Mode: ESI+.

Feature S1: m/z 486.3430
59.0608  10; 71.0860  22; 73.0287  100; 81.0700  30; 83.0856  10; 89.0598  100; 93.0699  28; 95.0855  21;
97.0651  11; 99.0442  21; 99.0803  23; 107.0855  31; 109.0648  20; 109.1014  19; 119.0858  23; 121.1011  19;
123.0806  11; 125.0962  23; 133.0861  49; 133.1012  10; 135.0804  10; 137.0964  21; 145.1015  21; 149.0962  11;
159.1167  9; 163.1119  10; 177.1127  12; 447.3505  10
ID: Ranked ion formulas (unconfirmed): C26H48NO7+, score 0.51. If C26H48NO7+: main product ions: 163.1119 C11H15O+, 159.1167 C12H15+, 149.0962 C10H13O+, 145.1015 C11H13+, 137.0964 C9H13O+, 135.0804 C9H11O+, 133.1012 C10H13+, 125.0962 C8H13O+, 123.0806 C8H11O+, 121.1011 C9H13+, 119.0858 C9H11+, 109.1014 C8H13+, 109.0648 C7H9O+, 107.0855 C8H11+, 99.0803 C6H11O+, 99.0442 C5H7O2+, 97.0651 C6H9O+, 95.0855 C7H11+, 93.0699 C7H9+, 83.0856 C6H11+, 81.0700 C6H9+, 73.0287 C3H5O2+, 71.0860 C5H11+. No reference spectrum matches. Eluted at 4.1 min.

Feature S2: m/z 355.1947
73.0286  89 C3H5O2+; 73.0650  1; 80.8685  1; 84.9600  2; 87.0438  2; 89.0597  100 C4H9O2+; 113.9634  2; 117.1481  1;
133.0859  46 C6H13O3+; 168.9193  8; 177.1123  6 C8H17O4+; 204.8897  2; 214.8747  2; 218.8685  7; 224.1387  1; 251.8474  2;
276.8735  2; 283.1745  8 C12H27O7+ (C3H4O2 lost); 306.8583  2; 308.8992  36; 309.9007  7; 313.8478  7; 318.7914  2; 331.8575  6;
331.9174  6; 336.8026  3; 344.7841  2
ID: Best ion formula, uncertain: C15H31O9+. This ion alone may not settle the call. Estimated probability 0.72. Eluted at 8.4 min.

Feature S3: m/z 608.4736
57.0703  12 C4H9+; 59.0497  1; 69.0701  1; 71.0858  10 C5H11+; 83.0856  1; 85.1014  7 C6H13+; 89.0598  5; 97.1010  4 C7H13+;
107.0852  1; 125.0961  5 C8H13O+; 133.0856  3; 197.1169  4; 199.1329  6 C11H19O3+; 215.1279  100 C11H19O4+; 216.1313  5; 259.1532  10 C13H23O5+;
303.1798  7 C15H27O6+; 347.2061  3; 391.2324  13; 397.3304  3; 515.2430  1; 531.2413  3; 559.2355  1; 591.2617  4
ID: Best ion formula, uncertain: C32H66NO9+. Estimated probability 0.63. Eluted at 5.4 min.

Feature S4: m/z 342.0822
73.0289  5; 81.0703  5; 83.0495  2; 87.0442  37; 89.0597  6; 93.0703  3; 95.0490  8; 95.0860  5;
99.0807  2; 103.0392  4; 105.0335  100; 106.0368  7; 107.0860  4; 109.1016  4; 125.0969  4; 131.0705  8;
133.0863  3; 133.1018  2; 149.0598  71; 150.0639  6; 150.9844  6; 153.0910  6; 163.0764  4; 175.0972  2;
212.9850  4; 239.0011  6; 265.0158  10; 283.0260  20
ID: Low-mass fragments fit 131.0705 C6H11O3+, 95.0860 C7H11+, 89.0597 C4H9O2+, 87.0442 C4H7O2+, 81.0703 C6H9+. Ranked ion formulas (unconfirmed): C9H23NNaO7P2+, score 0.22. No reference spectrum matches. Eluted at 4.1 min.

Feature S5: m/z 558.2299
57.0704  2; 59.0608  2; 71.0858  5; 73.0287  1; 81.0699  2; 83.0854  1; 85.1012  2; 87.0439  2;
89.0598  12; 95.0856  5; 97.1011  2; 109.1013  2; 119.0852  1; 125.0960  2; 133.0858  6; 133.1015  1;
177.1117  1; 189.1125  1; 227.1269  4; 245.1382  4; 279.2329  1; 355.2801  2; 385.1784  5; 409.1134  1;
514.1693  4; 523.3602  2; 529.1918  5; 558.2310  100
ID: Low-mass fragments fit 133.1015 C10H13+, 119.0852 C9H11+, 109.1013 C8H13+, 97.1011 C7H13+, 95.0856 C7H11+, 89.0598 C4H9O2+, 87.0439 C4H7O2+, 85.1012 C6H13+, 83.0854 C6H11+, 81.0699 C6H9+, 73.0287 C3H5O2+, 71.0858 C5H11+, 59.0608 C2H7N2+, 57.0704 C4H9+. Often a marker: 89.0598 (polyethylene glycol unit); isomers are possible. Ranked ion formulas (unconfirmed): C27H37NNaO10+, score 0.10. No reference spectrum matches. Eluted at 4.9 min.

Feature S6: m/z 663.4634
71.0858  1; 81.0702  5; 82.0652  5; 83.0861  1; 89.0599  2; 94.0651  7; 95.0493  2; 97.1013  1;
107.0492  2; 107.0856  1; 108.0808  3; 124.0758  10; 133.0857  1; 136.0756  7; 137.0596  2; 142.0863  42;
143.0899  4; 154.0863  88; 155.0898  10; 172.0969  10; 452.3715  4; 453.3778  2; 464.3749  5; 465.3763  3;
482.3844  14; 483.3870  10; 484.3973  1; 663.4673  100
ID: Ion formula C33H68NaO11+; adduct and structure open. This ion alone may not settle the call. Much of the strong signal is not assigned to this ion. Eluted at 4.8 min.

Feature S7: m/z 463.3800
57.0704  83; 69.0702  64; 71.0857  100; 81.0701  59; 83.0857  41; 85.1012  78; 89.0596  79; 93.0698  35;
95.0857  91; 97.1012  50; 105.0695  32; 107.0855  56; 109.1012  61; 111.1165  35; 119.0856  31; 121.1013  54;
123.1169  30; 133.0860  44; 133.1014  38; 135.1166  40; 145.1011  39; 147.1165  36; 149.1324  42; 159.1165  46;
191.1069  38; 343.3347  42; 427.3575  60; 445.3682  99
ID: Losses from the precursor: H2O to 445.3682. Low-mass fragments fit 159.1165 C12H15+, 149.1324 C11H17+, 147.1165 C11H15+, 145.1011 C11H13+, 135.1166 C10H15+, 133.1014 C10H13+, 133.0860 C6H13O3+, 123.1169 C9H15+, 121.1013 C9H13+, 119.0856 C9H11+, 111.1165 C8H15+, 109.1012 C8H13+, 107.0855 C8H11+, 105.0695 C8H9+, 97.1012 C7H13+, 95.0857 C7H11+, 93.0698 C7H9+, 89.0596 C4H9O2+, 85.1012 C6H13+, 83.0857 C6H11+, 81.0701 C6H9+, 71.0857 C5H11+, 69.0702 C5H9+, 57.0704 C4H9+. Often a marker: 133.0860 (polyethylene glycol unit), 89.0596 (polyethylene glycol unit); isomers are possible. No confident formula. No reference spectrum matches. Eluted at 5.1 min.

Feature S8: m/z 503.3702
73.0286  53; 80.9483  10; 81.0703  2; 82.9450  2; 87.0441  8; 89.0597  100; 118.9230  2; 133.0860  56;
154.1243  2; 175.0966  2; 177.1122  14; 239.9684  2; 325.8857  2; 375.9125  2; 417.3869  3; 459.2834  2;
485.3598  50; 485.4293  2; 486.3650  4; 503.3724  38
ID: Losses from the precursor: H2O to 485.3598. Low-mass fragments fit 89.0597 C4H9O2+, 87.0441 C4H7O2+, 73.0286 C3H5O2+. Often a marker: 89.0597 (polyethylene glycol unit); isomers are possible. Ranked ion formulas (unconfirmed): C26H51N2O7+, score 0.19. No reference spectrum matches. Eluted at 5.6 min.

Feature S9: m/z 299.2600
55.0547  16 C4H7+; 57.0704  100 C4H9+; 67.0546  28 C5H7+; 69.0702  57 C5H9+; 81.0700  48 C6H9+; 83.0856  67 C6H11+; 85.1013  23 C6H13+; 87.0441  79 C4H7O2+;
89.0598  90; 95.0856  51 C7H11+; 97.1012  68 C7H13+; 107.0859  13 C8H11+; 109.1011  49 C8H13+; 111.1168  30 C8H15+; 113.0960  22 C7H13O+; 121.1010  34 C9H13+;
123.1169  20 C9H15+; 127.1117  38 C8H15O+; 133.0859  52; 133.1011  18 C10H13+; 147.1167  17 C11H15+; 161.1318  16 C12H17+; 175.0973  13; 245.2262  21 C18H29+ (3 H2O lost);
253.2533  14 C17H33O+ (CH2O2 lost); 263.2379  21 C18H31O+ (2 H2O lost); 283.1752  34; 299.2573  37 C18H35O3+ (precursor)
ID: C18H35O3+; most likely C18H34O3 as [M+H]+. No structure assigned. Class: Fatty Acyls. Estimated probability 0.74. Eluted at 4.9 min.

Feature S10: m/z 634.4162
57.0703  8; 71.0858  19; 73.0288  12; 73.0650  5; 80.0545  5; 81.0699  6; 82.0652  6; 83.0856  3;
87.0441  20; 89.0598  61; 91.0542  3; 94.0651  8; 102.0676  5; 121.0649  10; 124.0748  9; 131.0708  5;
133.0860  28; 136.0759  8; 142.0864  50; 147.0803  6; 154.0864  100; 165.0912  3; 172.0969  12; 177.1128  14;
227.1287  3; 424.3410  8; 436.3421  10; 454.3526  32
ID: Losses from the precursor: C6H12O6 to 454.3526. Low-mass fragments fit 154.0864 C8H12NO2+, 142.0864 C7H12NO2+, 136.0759 C8H10NO+, 133.0860 C6H13O3+, 131.0708 C6H11O3+, 94.0651 C6H8N+, 89.0598 C4H9O2+, 87.0441 C4H7O2+, 82.0652 C5H8N+, 81.0699 C6H9+, 73.0650 C4H9O+, 73.0288 C3H5O2+, 71.0858 C5H11+, 57.0703 C4H9+. Often a marker: 133.0860 (polyethylene glycol unit), 89.0598 (polyethylene glycol unit); isomers are possible. Ranked ion formulas (unconfirmed): C32H60NO11+, score 0.47. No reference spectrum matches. Eluted at 4.4 min.

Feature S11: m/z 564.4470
57.0703  6 C4H9+; 67.0545  1; 71.0858  7 C5H11+; 80.9481  1; 83.0857  1; 85.1011  6 C6H13+; 87.0441  1; 89.0597  11;
97.1013  5 C7H13+; 99.0440  3; 107.0856  1; 125.0962  5 C8H13O+; 133.0853  5; 195.1234  1; 197.1166  3; 199.1331  4;
215.1280  100 C11H19O4+; 216.1317  4; 259.1538  10 C13H23O5+; 303.1798  4; 347.2069  21; 348.2110  1; 397.3313  2
ID: C30H62NO8+; most likely C30H58O8 as [M+NH4]+. No structure assigned. Estimated probability 0.79. Eluted at 5.5 min.

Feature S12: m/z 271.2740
57.0703  2; 69.0701  1; 71.0857  2; 72.0811  3; 81.0701  2; 83.0856  2; 85.1012  1; 93.0699  1;
95.0854  3; 107.0855  1; 109.1012  3; 133.1010  1; 183.1741  2; 195.1383  2; 235.1689  1; 240.2321  100 C15H30NO+ (CH5N lost);
241.2355  7; 253.1799  2; 254.2476  13 C16H32NO+ (NH3 lost); 255.2503  1; 271.2740  33 C16H35N2O+ (precursor)
ID: Tentatively N-[3-(methylamino)propyl]dodecanamide, CCCCCCCCCCCC(=O)NCCCNC or a related isomer (C16H34N2O, [M+H]+). Estimated probability 0.66. Eluted at 3.4 min.
Chance of each structure for C16H34N2O [M+H]+: 0.66 N-[3-(methylamino)propyl]dodecanamide, CCCCCCCCCCCC(=O)NCCCNC | 0.34 other

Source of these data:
Source given for the study: environmental samples
Mass spectrometer: Q Exactive
Study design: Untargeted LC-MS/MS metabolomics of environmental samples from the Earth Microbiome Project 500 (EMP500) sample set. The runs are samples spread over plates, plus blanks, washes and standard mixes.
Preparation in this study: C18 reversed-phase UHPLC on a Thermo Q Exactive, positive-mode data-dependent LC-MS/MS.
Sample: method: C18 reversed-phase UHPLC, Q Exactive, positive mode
Project: EMP 500 Metabolomics
